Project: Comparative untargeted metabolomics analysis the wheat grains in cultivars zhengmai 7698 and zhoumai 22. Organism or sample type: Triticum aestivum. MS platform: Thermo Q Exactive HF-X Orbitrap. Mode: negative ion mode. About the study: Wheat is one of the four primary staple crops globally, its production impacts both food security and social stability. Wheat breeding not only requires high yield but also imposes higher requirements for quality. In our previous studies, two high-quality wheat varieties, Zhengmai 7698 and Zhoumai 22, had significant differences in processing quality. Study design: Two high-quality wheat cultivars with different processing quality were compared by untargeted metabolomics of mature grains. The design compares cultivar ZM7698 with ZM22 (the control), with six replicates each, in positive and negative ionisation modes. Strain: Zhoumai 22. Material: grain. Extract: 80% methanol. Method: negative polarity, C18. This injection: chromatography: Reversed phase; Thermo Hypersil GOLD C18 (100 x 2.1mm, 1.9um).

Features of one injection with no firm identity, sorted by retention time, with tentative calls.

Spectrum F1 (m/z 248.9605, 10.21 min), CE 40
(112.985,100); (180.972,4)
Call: Reads as inorganic or metal-containing ion. Confidence 0.65.

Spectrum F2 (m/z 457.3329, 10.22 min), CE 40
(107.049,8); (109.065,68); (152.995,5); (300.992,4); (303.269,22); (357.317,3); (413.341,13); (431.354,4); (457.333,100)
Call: No annotation.

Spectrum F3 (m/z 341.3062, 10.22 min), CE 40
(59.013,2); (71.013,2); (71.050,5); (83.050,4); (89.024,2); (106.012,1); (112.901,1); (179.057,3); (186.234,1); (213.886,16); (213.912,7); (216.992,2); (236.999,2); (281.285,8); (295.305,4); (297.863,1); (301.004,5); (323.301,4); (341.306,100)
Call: No confident match or formula.

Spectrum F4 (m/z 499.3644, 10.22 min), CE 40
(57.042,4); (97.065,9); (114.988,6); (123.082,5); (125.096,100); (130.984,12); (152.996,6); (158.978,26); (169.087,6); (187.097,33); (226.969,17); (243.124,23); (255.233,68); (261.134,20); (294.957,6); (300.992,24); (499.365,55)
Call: No confident match or formula.

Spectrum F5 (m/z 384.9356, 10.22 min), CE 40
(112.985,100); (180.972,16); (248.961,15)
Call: Likely salt cluster ion: C6O6F9Na2-. Confidence 0.96.

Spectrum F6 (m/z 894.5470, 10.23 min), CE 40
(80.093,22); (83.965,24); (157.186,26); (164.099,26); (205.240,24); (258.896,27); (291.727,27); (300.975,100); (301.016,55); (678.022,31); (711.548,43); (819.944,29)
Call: Ion formula probably C48H81NO12P-. A better scan would help confirm this. The spectrum may be mixed.

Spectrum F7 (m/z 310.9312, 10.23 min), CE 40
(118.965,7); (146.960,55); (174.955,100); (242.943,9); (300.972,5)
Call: Reads as inorganic or metal-containing ion. Confidence 0.80.

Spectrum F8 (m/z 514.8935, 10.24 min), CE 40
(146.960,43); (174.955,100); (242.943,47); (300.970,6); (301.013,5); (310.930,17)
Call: Reads as inorganic or metal-containing ion. A better scan would help confirm this. Confidence 0.78.

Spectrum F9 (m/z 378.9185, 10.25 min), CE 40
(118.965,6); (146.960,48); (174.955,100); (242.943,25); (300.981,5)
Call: Reads as inorganic or metal-containing ion. Confidence 0.80.

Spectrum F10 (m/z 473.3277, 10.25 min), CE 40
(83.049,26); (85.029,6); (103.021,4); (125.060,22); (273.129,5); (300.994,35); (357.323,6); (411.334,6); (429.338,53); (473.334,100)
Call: No annotation.

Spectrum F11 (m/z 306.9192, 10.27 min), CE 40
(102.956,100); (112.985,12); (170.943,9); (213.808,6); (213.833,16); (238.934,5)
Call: Reads as inorganic or metal-containing ion. Confidence 0.80.

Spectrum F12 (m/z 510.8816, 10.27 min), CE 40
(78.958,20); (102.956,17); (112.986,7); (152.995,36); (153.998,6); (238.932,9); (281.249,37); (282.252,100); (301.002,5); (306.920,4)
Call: Reads as inorganic or metal-containing ion. Confidence 0.80. The spectrum may be mixed.

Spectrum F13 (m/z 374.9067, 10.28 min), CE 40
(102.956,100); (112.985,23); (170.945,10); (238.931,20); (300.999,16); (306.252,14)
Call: Likely salt cluster ion: C5H5O10ClNa5-. Confidence 0.97.

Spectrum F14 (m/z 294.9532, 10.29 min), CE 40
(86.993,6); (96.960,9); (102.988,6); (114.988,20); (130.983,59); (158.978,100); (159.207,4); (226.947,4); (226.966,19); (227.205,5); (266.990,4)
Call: Reads as inorganic or metal-containing ion. Confidence 0.80.

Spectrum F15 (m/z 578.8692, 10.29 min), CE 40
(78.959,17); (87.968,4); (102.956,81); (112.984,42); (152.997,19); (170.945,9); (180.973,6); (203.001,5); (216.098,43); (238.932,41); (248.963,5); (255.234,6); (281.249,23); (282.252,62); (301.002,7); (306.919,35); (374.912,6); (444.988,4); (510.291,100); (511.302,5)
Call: Reads as inorganic or metal-containing ion. Confidence 0.80. The spectrum may be mixed.

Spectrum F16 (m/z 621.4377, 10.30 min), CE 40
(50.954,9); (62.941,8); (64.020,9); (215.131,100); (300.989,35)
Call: Ion formula C36H61O8-; adduct and structure open. A better scan would help confirm this.

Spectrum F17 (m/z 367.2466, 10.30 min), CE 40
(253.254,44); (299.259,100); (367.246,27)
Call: Ion formula probably C21H35O5-.

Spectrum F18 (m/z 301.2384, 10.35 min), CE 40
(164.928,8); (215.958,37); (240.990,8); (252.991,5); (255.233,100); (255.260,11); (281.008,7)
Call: Ion formula C17H33O4-; adduct and structure open.

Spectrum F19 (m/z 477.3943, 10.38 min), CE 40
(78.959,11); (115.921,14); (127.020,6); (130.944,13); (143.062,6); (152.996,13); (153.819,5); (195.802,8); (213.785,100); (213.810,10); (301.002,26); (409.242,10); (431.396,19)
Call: Ion formula probably C30H53O4-. This ion alone may not settle the call. Much of the strong signal is not assigned to this ion.
